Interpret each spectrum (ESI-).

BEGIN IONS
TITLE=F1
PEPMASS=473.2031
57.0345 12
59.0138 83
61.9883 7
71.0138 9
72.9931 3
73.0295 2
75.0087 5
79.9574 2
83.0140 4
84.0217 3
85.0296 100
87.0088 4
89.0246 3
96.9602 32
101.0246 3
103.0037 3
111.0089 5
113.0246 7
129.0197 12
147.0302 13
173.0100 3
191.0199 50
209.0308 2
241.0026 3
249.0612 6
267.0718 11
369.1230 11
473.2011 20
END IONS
Assigned ions: 85.0296 C4H5O2-, 59.0138 C2H3O2-. Likely formula C22H34O11 ([M-H]-, ion C22H33O11-). Estimated probability 0.74. CE 27.5.

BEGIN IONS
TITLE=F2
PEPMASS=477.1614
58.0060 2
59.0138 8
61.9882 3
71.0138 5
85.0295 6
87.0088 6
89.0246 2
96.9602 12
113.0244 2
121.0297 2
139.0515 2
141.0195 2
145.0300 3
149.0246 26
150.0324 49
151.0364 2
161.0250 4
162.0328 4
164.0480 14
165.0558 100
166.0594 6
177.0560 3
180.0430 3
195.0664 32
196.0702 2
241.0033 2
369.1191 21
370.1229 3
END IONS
Fragments: 369.1191 C17H21O9-, 195.0664 C10H11O4-, 165.0558 C9H9O3-, 149.0246 C8H5O3-, 85.0295 C4H5O2-, 59.0138 C2H3O2-. Best ion formula, uncertain: C20H29O13-. Estimated probability 0.82. CE 27.5.

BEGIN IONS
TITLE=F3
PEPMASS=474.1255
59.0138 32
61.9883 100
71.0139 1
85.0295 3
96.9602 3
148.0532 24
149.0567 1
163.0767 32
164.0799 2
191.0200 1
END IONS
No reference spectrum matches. Candidate ion formulas, none certain: C19H24NO13- (score 0.80, explains 88%). Under C19H24NO13-: fragments: 163.0767 C10H11O2-, 59.0138 C2H3O2-. CE 27.5.

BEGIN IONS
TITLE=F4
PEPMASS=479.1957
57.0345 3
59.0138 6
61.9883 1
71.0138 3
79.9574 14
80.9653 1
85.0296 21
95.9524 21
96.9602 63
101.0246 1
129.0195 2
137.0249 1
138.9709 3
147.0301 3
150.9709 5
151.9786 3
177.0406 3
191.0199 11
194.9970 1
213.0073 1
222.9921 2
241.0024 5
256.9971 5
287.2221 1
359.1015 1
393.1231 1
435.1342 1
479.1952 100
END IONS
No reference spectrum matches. Candidate ion formulas, none certain: C21H35O10S- (score 0.56, explains 100%). The first would be C21H36O10S as [M-H]-. Under C21H35O10S-: fragment formulas: 191.0199 C6H7O7-, 96.9602 HO4S-, 85.0296 C4H5O2-. CE 27.5.

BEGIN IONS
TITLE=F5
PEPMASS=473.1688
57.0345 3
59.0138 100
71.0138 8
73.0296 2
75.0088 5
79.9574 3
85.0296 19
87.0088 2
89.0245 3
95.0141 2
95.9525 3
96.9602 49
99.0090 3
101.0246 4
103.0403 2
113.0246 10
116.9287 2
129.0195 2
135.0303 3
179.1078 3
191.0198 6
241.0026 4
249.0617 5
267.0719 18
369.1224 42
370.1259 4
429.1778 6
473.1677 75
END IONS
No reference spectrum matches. Candidate ion formulas, none certain: C18H33O12S- (score 0.15, explains 96%). Low-mass fragments fit 113.0246 C5H5O3-, 85.0296 C4H5O2-, 59.0138 C2H3O2-. CE 27.5.

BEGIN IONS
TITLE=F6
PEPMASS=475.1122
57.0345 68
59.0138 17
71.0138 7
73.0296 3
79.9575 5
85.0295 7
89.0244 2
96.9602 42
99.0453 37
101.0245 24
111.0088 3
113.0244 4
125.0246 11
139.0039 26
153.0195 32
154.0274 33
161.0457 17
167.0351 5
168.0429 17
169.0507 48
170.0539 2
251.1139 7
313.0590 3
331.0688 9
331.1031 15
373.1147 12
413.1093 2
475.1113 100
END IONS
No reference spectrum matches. Candidate ion formulas, none certain: C16H27O14S- (score 0.13, explains 97%). Low-mass fragments fit 101.0245 C4H5O3-, 99.0453 C5H7O2-, 57.0345 C3H5O-. CE 27.5.

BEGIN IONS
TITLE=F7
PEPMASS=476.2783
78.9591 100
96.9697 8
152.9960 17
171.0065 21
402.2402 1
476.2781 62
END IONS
Assigned ions: 171.0065 C3H8O6P-, 152.9960 C3H6O5P-, 96.9697 H2O4P-, 78.9591 O3P-. Likely GP-NAE 18:2, CCCCCC=CCC=CCCCCCCCC(=O)NCCOP(=O)(O)OCC(O)CO or a close isomer (C23H44NO7P, [M-H]-). Estimated probability 0.78. CE 27.5.
Structure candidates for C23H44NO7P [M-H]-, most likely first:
- GP-NAE 18:2, CCCCCC=CCC=CCCCCCCCC(=O)NCCOP(=O)(O)OCC(O)CO: 78%
- not listed: 22%

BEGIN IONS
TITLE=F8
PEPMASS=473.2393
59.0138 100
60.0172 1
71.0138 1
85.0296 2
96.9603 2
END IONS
Best ion formula, uncertain: C23H37O10-. Estimated probability 0.51. CE 27.5.

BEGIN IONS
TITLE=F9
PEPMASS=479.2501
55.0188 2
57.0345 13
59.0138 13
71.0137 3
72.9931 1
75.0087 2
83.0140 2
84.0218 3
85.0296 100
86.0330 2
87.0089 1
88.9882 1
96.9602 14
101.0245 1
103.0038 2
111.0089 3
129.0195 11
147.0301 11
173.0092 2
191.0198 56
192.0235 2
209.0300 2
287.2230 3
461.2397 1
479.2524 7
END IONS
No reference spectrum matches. Candidate ion formulas, none certain: C23H35N4O7- (score 0.24, explains 88%). Low-mass fragments fit 85.0296 C4H5O2-, 59.0138 C2H3O2-, 57.0345 C3H5O-. CE 27.5.

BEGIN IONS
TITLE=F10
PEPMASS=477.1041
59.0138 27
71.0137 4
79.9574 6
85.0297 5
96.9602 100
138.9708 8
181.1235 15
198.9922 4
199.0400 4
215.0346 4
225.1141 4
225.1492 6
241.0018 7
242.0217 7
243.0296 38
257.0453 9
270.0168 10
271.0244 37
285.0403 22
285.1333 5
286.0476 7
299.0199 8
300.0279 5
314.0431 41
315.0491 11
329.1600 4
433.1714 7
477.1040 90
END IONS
Peaks explained: 285.0403 C15H9O6-, 257.0453 C14H9O5-, 243.0296 C13H7O5-, 85.0297 C4H5O2-, 71.0137 C3H3O2-, 59.0138 C2H3O2-. The ion is C22H21O12-. Estimated probability 0.99. CE 27.5.

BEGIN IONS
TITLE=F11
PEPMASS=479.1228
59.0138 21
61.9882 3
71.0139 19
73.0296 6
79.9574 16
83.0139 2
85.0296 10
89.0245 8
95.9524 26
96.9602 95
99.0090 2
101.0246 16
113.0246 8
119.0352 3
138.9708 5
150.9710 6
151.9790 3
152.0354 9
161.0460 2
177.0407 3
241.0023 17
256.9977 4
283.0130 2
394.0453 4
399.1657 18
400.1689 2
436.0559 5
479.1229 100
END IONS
Likely formula C19H28O12S ([M-H]-, ion C19H27O12S-). Estimated probability 0.89. CE 27.5.

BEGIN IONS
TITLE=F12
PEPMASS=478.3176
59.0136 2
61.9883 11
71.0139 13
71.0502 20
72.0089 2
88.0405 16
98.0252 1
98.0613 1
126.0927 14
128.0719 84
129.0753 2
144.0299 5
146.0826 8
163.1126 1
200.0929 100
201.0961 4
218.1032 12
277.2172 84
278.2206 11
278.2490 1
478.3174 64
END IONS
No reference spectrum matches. Candidate ion formulas, none certain: C27H44NO6- (score 0.77, explains 90%). Under C27H44NO6-: fragment formulas: 277.2172 C18H29O2-, 200.0929 C9H14NO4-, 128.0719 C6H10NO2-, 126.0927 C7H12NO-, 88.0405 C3H6NO2-, 71.0502 C4H7O-. CE 27.5.

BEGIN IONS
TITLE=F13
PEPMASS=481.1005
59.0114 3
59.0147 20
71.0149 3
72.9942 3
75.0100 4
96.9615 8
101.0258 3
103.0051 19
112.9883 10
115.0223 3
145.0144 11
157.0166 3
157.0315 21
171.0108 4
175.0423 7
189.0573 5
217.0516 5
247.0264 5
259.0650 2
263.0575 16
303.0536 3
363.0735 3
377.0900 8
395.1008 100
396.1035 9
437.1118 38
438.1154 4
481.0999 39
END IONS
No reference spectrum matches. No confident formula. Neutral losses: CO2 to 437.1118, C3H2O3 to 395.1008. Low-mass fragments fit 145.0144 C5H5O5-. CE 27.5.

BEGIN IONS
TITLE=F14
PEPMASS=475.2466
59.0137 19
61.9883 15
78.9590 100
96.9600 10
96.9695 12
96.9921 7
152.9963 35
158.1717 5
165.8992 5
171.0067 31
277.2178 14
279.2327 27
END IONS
Best ion formula, uncertain: C23H40O8P-. Estimated probability 0.65. CE 27.5.

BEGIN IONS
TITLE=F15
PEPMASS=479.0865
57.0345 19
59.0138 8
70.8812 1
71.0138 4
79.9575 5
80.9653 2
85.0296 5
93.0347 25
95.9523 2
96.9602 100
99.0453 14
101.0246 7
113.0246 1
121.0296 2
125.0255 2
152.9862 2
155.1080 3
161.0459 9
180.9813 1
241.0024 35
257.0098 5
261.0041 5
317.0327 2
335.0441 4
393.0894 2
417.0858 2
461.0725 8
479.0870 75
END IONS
Fragments: 241.0024 C6H9O8S-, 96.9602 HO4S-. Likely formula C18H24O13S ([M-H]-, ion C18H23O13S-). Estimated probability 0.85. CE 27.5.

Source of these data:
Species named by the depositors: Pithecellobium dulce
Acquired on: Q Exactive
Dataset: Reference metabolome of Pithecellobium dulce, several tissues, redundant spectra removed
